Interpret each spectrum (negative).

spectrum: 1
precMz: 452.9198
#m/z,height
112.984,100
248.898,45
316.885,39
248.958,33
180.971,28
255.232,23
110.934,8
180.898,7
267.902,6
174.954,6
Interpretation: Reads as inorganic or metal-containing ion. Confidence 0.80. Eluted at 389 s. Collision energy 25.

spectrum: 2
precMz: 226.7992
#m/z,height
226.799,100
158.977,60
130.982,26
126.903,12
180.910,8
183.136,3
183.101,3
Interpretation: Reads as inorganic or metal-containing ion. Confidence 0.80. The spectrum may be mixed. Eluted at 389 s. Collision energy 25.

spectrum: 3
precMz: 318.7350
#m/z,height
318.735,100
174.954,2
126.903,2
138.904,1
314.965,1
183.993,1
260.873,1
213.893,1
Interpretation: Reads as inorganic or metal-containing ion. Confidence 0.80. Eluted at 390 s. Collision energy 25.

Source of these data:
MS platform: Thermo Q Exactive Plus Orbitrap
Sample: method: negative mode, reversed phase C18; run type: pooled QC; material: Liver; chromatography: Reversed phase; ACQUITY UPLC CSH C18 (100 x 2.1mm,1.7um)
Study: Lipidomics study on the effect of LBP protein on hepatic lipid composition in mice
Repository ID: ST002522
